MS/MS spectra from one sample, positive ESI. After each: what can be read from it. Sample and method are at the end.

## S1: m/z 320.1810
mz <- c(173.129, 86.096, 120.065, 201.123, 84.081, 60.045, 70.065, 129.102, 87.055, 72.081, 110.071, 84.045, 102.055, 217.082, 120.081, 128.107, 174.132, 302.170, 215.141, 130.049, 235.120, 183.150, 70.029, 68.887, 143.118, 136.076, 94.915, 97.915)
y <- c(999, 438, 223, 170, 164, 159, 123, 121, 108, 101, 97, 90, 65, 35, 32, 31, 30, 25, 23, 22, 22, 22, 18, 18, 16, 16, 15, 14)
Assigned ions: 173.129 C8H17N2O2+, 86.096 C5H12N+. Ion C13H26N3O6+, likely [M+H]+ of C13H25N3O6; structure open. Class: Polypeptides. tR 1.5 min.
Possible structures for C13H25N3O6 [M+H]+ (probability): Ser-Ile-Thr, CCC(C)C(NC(=O)C(N)CO)C(=O)NC(C(=O)O)C(C)O, p=30%; Ser-Leu-Thr, CC(C)CC(NC(=O)C(N)CO)C(=O)NC(C(=O)O)C(C)O, p=7%; other, p=63%

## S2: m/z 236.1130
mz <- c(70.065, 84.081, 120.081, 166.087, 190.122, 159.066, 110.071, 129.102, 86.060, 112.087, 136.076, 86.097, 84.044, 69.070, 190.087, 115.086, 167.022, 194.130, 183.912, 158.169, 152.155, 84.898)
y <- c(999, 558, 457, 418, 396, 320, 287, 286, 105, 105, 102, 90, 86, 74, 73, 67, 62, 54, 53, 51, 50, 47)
Tentative composition C9H18NO6+. tR 1.5 min.

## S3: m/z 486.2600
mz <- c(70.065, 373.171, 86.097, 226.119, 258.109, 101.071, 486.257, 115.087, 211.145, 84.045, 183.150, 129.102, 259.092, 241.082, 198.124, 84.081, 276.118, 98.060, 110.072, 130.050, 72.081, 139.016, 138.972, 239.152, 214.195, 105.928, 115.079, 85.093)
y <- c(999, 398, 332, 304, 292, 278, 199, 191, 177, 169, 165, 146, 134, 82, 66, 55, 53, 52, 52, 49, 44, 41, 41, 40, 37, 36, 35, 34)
Low-mass fragments fit 101.071 C4H9N2O+, 86.097 C5H12N+, 70.065 C4H8N+. Possible markers: 86.097 (leucine or isoleucine immonium), 70.065 (proline immonium). No formula scored well. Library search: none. tR 1.6 min.

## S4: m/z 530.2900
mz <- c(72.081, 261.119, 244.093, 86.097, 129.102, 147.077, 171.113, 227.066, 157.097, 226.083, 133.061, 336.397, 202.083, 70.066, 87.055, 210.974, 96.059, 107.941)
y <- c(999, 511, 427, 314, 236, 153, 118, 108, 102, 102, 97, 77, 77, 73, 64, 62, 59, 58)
Low-mass fragments fit 129.102 C6H13N2O+, 86.097 C5H12N+, 72.081 C4H10N+. Possible markers: 86.097 (leucine or isoleucine immonium). Ranked ion formulas (unconfirmed): C25H44N3O7S+ 0.41. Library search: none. tR 1.6 min.

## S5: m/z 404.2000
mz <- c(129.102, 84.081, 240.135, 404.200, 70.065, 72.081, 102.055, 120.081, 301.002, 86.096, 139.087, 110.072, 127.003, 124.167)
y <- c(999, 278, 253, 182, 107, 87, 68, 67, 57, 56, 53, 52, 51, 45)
Low-mass fragments fit 129.102 C6H13N2O+, 84.081 C5H10N+, 70.065 C4H8N+. Possible markers: 84.081 (lysine or pipecolate immonium). Ranked ion formulas (unconfirmed): C21H30N3O3S+ 0.62. Top candidate: [M+H]+ of C21H29N3O3S. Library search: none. tR 1.6 min.

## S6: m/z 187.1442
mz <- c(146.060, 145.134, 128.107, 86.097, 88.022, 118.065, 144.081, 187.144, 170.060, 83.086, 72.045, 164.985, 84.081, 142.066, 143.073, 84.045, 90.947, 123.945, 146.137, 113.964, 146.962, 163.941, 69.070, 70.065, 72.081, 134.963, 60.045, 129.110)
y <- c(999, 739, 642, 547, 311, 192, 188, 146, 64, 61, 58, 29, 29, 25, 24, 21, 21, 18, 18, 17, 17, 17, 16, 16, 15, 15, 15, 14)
Mass differences fit C2H2O to 145.134. Tentative composition C9H19N2O2+. This spectrum alone may not be enough to confirm it. tR 1.8 min.
Possible structures for C9H18N2O2 [M+H]+ (probability): N-(5-acetamidopentyl)acetamide, CC(=O)NCCCCCNC(C)=O, p=17%; other, p=83%

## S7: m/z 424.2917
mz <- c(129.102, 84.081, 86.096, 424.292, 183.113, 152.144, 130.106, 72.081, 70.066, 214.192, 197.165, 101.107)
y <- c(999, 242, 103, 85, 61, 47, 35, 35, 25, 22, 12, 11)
Main product ions: 129.102 C6H13N2O+, 86.096 C5H12N+, 84.081 C5H10N+. Tentative composition C21H38N5O4+. tR 1.9 min.

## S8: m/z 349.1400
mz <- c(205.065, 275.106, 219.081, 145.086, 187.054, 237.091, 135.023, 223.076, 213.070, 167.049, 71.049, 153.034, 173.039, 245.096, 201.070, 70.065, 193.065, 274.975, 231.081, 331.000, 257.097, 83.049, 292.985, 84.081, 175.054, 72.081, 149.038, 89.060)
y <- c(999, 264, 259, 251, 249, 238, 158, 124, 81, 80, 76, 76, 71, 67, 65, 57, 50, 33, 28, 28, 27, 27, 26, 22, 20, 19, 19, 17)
Low-mass fragments fit 145.086 C7H13O3+, 71.049 C4H7O+, 70.065 C4H8N+. No formula scored well. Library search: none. tR 2.1 min.

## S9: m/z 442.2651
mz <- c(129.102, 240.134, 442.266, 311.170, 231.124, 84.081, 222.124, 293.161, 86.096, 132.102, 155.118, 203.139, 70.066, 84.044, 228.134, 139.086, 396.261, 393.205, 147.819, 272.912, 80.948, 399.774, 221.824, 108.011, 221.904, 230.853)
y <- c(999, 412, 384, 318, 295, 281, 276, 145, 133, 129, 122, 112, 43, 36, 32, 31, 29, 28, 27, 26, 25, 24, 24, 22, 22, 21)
Ion C20H36N5O6+, likely [M+H]+ of C20H35N5O6; structure open. tR 2.1 min.

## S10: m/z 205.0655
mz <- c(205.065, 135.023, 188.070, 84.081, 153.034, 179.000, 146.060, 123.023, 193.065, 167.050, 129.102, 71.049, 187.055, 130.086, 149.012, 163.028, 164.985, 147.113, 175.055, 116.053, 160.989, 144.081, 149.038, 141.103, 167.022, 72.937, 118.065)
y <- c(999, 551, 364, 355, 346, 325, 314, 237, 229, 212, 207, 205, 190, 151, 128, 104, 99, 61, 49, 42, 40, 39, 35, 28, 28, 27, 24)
Mass differences fit H2O to 187.055. Low-mass fragments fit 129.102 C6H13N2O+, 84.081 C5H10N+, 71.049 C4H7O+. Possible markers: 84.081 (lysine or pipecolate immonium). No formula scored well. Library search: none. tR 2.1 min.

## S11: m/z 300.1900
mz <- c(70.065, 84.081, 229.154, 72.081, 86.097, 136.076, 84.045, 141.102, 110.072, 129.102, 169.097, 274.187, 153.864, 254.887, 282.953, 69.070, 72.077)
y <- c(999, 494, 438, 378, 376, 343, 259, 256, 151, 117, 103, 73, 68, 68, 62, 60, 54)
Ion C14H26N3O4+, likely [M+H]+ of C14H25N3O4; structure open. tR 2.2 min.

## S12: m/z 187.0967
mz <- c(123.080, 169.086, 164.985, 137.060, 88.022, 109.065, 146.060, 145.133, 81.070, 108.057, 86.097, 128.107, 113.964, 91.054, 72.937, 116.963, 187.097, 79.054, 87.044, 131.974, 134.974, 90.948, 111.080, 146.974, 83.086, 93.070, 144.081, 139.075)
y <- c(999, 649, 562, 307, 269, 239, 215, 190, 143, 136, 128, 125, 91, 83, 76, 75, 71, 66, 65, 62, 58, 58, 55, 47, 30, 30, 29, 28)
Mass differences fit H2O to 169.086, CH2O2 + H2O to 123.080. Low-mass fragments fit 123.080 C8H11O+, 109.065 C7H9O+, 81.070 C6H9+. No formula scored well. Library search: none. tR 2.3 min.

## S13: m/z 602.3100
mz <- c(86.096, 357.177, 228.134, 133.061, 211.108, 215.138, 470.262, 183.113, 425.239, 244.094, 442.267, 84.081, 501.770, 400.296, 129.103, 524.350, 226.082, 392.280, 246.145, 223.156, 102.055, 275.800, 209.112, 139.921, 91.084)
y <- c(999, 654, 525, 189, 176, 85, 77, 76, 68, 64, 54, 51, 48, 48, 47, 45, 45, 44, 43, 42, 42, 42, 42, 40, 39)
Low-mass fragments fit 86.096 C5H12N+, 84.081 C5H10N+. Possible markers: 86.096 (leucine or isoleucine immonium). No formula scored well. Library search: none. tR 2.4 min.

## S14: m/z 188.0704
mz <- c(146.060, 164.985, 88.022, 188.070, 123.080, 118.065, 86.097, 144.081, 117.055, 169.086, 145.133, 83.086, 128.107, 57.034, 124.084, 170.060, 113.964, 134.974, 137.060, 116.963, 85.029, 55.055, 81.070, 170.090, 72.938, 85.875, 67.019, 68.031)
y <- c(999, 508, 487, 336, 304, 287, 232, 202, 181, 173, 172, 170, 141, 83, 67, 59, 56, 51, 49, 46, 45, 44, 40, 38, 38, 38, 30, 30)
Mass differences fit C2H2O to 146.060, CO2 to 144.081. Main product ions: 146.060 C9H8NO+, 118.065 C8H8N+. Ion formula C11H10NO2+; adduct and structure open. Some main peaks are unassigned, so the spectrum may be mixed. tR 2.5 min.

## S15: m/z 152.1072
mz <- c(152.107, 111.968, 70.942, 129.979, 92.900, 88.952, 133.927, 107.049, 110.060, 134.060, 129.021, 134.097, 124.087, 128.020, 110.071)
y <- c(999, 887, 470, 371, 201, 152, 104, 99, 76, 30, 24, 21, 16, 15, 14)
Likely inorganic or metal-containing ion. tR 2.6 min.

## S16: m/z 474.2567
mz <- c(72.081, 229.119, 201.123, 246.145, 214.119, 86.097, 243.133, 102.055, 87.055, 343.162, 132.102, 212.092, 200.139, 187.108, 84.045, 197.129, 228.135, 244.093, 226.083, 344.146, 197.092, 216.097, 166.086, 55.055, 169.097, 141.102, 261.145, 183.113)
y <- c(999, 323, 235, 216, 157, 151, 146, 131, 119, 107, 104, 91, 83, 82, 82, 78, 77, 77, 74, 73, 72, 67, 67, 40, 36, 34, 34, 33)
Tentative composition C20H36N5O8+. tR 3.0 min.

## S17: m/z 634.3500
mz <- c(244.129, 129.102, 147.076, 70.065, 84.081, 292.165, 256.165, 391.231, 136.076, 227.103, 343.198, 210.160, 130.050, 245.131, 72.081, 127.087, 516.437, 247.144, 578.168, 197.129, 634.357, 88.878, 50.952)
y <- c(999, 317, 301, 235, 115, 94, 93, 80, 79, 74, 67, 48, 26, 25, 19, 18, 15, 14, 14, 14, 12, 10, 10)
Low-mass fragments fit 147.076 C5H11N2O3+, 129.102 C6H13N2O+, 70.065 C4H8N+. Possible markers: 70.065 (proline immonium). No formula scored well. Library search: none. tR 3.0 min.

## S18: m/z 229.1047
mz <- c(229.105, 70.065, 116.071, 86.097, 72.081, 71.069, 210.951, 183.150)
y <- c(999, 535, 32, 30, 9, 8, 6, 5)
Low-mass fragments fit 86.097 C5H12N+, 70.065 C4H8N+. Possible markers: 70.065 (proline immonium). No formula scored well. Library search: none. tR 3.0 min.

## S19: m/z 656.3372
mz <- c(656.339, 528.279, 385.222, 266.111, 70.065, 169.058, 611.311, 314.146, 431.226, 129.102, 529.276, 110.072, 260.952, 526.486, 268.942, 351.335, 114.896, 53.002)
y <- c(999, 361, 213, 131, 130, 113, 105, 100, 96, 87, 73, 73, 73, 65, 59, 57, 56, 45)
Ion C30H47N7NaO8+, likely [M+Na]+ of C30H47N7O8; structure open. Another ion of the same compound would help confirm this. tR 3.0 min.

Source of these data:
Organism or sample type: Escherichia coli
Mass spectrometer: Q Exactive
Preparation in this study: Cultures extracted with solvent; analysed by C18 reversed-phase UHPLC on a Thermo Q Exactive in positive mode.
Method: C18 RP-UHPLC positive, Q Exactive
Project: cheese cultures - Jan 2018
Accession: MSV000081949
